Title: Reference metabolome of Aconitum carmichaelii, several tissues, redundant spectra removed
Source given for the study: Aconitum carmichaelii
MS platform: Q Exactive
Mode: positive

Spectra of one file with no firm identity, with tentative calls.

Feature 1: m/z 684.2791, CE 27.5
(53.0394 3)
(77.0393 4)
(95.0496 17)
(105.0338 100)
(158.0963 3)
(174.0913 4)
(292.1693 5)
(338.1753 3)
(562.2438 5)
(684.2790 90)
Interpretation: Best ion formula, uncertain: C39H42NO10+.
Peak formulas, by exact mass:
684.2790 = C39H42NO10+ precursor
562.2438 = C32H36NO8+
292.1693 = C20H22NO+
105.0338 = C7H5O+
95.0496 = C6H7O+
77.0393 = C6H5+

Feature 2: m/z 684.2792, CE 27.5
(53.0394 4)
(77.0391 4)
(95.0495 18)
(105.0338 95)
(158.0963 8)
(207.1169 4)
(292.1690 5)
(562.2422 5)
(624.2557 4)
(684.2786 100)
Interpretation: Best ion formula, uncertain: C39H42NO10+.
Peak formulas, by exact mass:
684.2786 = C39H42NO10+ precursor
562.2422 = C32H36NO8+
292.1690 = C20H22NO+
158.0963 = C11H12N+
105.0338 = C7H5O+
95.0495 = C6H7O+
77.0391 = C6H5+

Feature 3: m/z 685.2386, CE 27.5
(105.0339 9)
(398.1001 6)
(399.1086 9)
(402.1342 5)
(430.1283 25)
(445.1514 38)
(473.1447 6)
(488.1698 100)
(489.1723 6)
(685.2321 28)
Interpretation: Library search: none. Tentative formulas, best first: C37H37N2O11+ (97% of fragment height).

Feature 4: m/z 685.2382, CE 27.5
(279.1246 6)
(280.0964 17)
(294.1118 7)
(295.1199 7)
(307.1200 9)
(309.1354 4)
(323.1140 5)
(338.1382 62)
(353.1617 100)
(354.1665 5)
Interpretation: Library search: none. Tentative formulas, best first: C37H37N2O11+ (98% of fragment height).

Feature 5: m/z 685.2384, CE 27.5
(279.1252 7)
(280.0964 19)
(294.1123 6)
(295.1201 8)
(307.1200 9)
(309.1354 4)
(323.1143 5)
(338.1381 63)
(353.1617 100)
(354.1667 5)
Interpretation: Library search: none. Tentative formulas, best first: C37H37N2O11+ (100% of fragment height).

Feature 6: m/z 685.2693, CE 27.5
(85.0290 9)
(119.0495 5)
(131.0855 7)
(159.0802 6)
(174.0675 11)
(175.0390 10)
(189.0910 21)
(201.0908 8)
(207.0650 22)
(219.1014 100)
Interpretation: Tentatively COc1cc(C2c3cc(O)c(OC)cc3CC(CO)C2COC2OC(CO)C(O)C(O)C2OC2OC(CO)C(O)C(O)C2O)ccc1O or a related isomer (C32H44O16, [M+H]+). Class: Lignan glycosides.
Peak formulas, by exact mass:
219.1014 = C13H15O3+
207.0650 = C11H11O4+
201.0908 = C13H13O2+
189.0910 = C12H13O2+
175.0390 = C10H7O3+
174.0675 = C11H10O2+•
159.0802 = C11H11O+
131.0855 = C10H11+
119.0495 = C8H7O+
85.0290 = C4H5O2+
Possible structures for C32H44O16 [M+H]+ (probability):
COc1cc(C2c3cc(O)c(OC)cc3CC(CO)C2COC2OC(CO)C(O)C(O)C2OC2OC(CO)C(O)C(O)C2O)ccc1O, p=14%
not listed, p=86%

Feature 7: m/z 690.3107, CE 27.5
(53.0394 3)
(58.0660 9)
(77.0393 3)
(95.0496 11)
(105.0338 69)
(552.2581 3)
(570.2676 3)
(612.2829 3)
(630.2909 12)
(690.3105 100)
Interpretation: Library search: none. Tentative formulas, best first: C35H48NO13+ (90% of fragment height). Precursor loses C2H4O2 to 630.2909. By mass alone: 95.0496 C6H7O+.

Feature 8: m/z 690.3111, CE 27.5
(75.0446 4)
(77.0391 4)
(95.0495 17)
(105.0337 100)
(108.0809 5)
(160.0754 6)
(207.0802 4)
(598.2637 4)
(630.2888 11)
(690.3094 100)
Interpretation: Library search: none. Tentative formulas, best first: C35H48NO13+ (100% of fragment height). Under C35H48NO13+: assigned ions: 630.2888 C33H44NO11+, 598.2637 C32H40NO10+, 160.0754 C10H10NO+, 105.0337 C7H5O+, 95.0495 C6H7O+, 75.0446 C3H7O2+.
